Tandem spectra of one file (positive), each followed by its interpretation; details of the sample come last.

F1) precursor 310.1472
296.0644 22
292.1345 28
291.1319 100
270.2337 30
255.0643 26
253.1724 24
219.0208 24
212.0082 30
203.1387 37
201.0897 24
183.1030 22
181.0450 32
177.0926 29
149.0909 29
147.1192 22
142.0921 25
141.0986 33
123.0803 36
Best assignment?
Fragments with one fitting formula: 149.0909 C5H13N2O3+. tR 201 s.

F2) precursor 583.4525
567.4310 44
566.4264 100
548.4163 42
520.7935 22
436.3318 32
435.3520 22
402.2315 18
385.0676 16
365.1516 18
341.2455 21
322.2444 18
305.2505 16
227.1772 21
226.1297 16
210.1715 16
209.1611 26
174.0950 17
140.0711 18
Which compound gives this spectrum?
Mass differences fit NH3 to 566.4264, H2O + NH3 to 548.4163. tR 189 s.

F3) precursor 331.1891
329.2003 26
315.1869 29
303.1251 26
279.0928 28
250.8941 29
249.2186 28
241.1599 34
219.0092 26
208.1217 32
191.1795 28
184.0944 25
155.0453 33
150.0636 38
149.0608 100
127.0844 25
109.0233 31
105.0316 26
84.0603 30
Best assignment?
Tentative composition C20H27O4+. This scan alone may not settle the call. Some main peaks are unassigned, so the spectrum may be mixed. tR 271 s.

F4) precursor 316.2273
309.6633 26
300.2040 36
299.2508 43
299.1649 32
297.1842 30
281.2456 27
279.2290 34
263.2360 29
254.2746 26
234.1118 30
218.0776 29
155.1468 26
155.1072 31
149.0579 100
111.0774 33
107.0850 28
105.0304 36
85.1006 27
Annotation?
Tentative composition C20H30NO2+. Some main peaks are unassigned, so the spectrum may be mixed. tR 344 s.

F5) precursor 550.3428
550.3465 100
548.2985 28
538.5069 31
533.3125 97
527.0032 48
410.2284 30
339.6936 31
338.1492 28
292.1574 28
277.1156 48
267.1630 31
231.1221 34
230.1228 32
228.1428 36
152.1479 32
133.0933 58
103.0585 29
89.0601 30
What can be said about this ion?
Mass differences fit NH3 to 533.3125. Fragments with one fitting formula: 89.0601 C4H9O2+. tR 160 s.

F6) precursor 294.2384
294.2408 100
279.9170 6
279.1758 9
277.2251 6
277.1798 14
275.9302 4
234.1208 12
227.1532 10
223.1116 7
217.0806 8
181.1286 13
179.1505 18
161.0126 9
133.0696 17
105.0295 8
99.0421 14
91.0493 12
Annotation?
Ion formula C16H33NNaO2+; adduct and structure open. Another ion of the same compound would help confirm this. tR 373 s.

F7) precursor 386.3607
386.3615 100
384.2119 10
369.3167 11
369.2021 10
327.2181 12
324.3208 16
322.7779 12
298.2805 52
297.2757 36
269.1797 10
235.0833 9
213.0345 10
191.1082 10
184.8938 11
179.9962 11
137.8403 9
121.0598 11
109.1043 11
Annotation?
Tentative composition C23H48NO3+. This scan alone may not settle the call. tR 402 s.

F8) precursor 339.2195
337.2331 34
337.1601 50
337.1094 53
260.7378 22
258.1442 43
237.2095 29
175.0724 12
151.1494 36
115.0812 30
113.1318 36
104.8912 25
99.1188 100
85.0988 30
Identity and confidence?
Fragments with one fitting formula: 151.1494 C11H19+, 113.1318 C8H17+. tR 405 s.

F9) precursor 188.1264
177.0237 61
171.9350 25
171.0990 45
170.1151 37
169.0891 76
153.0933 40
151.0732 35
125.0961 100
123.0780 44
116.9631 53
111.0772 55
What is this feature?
Ion formula C9H18NO3+; adduct and structure open. This scan alone may not settle the call. Some main peaks are unassigned, so the spectrum may be mixed. tR 155 s.

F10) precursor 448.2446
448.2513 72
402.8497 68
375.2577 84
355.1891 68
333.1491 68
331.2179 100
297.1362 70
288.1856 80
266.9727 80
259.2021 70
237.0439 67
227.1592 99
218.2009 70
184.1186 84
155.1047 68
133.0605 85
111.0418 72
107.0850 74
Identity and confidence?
No annotation. tR 276 s.

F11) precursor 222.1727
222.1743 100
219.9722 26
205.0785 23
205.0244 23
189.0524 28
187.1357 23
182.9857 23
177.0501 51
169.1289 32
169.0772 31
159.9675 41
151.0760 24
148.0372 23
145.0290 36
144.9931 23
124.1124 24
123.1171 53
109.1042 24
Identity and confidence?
Mass differences fit H2O + NH3 to 187.1357. tR 138 s.

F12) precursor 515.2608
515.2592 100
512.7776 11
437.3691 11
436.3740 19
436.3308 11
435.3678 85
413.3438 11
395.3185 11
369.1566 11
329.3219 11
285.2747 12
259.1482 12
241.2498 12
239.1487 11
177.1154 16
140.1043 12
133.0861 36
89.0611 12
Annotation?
Not annotated. tR 431 s.

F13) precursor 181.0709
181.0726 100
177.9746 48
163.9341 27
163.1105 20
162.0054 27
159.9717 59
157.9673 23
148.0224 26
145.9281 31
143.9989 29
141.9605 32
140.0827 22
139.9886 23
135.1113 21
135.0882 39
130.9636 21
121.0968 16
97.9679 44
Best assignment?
Tentative composition C7H9N4O2+. This spectrum alone may not be enough to confirm it. Some main peaks are unassigned, so the spectrum may be mixed. tR 68 s.

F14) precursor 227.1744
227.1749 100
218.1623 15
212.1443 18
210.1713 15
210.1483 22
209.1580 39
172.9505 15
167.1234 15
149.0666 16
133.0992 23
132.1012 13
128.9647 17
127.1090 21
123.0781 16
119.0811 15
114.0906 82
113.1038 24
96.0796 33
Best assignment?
The ion at 114.0906 would be the monomer if this is a proton-bound dimer. Mass differences fit NH3 to 210.1483. tR 172 s.

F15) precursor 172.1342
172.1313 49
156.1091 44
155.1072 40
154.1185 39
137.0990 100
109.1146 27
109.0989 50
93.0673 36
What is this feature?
Ion formula C9H18NO2+; adduct and structure open. Some main peaks are unassigned, so the spectrum may be mixed. tR 293 s.

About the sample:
Source: Homo sapiens
Acquired on: maXis
Clinical group: healthy
Material: skin swab, Foot
Time: week 9
Treatment: personal products resumed
Method: C18 positive ESI, maXis Q-TOF
Dataset: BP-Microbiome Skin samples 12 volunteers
